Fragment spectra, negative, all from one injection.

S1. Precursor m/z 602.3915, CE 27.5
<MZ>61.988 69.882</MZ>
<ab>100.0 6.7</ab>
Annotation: Ranked ion formulas (unconfirmed): C31H56NO10- (50% of fragment height).

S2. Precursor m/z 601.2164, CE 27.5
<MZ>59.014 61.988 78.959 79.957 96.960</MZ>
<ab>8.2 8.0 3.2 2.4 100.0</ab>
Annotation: Low-mass fragments fit 59.014 C2H3O2-. Ranked ion formulas (unconfirmed): C29H37N4O6S2- (94% of fragment height).

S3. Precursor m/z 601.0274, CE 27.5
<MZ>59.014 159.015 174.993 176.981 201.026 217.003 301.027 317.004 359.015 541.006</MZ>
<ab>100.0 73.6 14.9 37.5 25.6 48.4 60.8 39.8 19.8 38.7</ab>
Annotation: Neutral losses: C2H4O2 to 541.006. Low-mass fragments fit 59.014 C2H3O2-.

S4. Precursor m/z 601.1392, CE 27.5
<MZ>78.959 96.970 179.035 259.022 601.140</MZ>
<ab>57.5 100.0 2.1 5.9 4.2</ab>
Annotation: Ranked ion formulas (unconfirmed): C18H34O20P- (100% of fragment height). Assuming C18H34O20P-: peaks explained: 259.022 C6H12O9P-, 96.970 H2O4P-, 78.959 O3P-.

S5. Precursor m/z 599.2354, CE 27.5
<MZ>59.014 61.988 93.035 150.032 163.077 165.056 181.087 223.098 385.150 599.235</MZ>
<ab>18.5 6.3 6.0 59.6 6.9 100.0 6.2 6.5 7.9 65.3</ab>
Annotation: C28H39O14-; most likely C28H40O14 as [M-H]-. No structure assigned. Confidence 0.83.
Peaks:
  59.014 C2H3O2-
  93.035 C6H5O-
  150.032 C8H6O3-•
  163.077 C10H11O2-
  165.056 C9H9O3-
  181.087 C10H13O3-
  223.098 C12H15O4-
  599.235 C28H39O14- (precursor)

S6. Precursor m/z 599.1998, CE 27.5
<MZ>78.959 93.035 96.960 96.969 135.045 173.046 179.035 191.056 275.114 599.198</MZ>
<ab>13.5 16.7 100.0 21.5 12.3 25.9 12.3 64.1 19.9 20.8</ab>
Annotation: Low-mass fragments fit 93.035 C6H5O-.

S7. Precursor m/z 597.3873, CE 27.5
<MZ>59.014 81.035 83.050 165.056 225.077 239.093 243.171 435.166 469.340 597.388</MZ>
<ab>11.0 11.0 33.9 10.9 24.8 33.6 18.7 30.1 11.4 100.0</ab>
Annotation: Low-mass fragments fit 83.050 C5H7O-, 81.035 C5H5O-, 59.014 C2H3O2-.

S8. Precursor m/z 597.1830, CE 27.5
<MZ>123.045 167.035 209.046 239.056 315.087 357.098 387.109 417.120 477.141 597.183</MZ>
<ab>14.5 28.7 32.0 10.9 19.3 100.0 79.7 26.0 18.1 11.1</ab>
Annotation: Tentatively Phloretin + C-Hex, C-Hex, O=C(CCc1ccc(O)cc1)c1c(O)c(C2OC(CO)C(O)C(O)C2O)c(O)c(C2OC(CO)C(O)C(O)C2O)c1O (C27H34O15, [M-H]-). Confidence 0.53.
Candidates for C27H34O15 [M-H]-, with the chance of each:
  Phloretin + C-Hex, C-Hex, O=C(CCc1ccc(O)cc1)c1c(O)c(C2OC(CO)C(O)C(O)C2O)c(O)c(C2OC(CO)C(O)C(O)C2O)c1O 0.53
  other 0.47
Peaks:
  123.045 C7H7O2-
  167.035 C8H7O4-
  209.046 C10H9O5-
  239.056 C11H11O6-
  315.087 C17H15O6-
  357.098 C19H17O7-
  387.109 C20H19O8-
  417.120 C21H21O9- loss of C6H12O6
  477.141 C23H25O11- loss of C4H8O4
  597.183 C27H33O15- (precursor)

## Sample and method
Organism listed for the study: Ilex latifolia
MS platform: Q Exactive
Title: Reference metabolome of Ilex latifolia, several tissues, redundant spectra removed
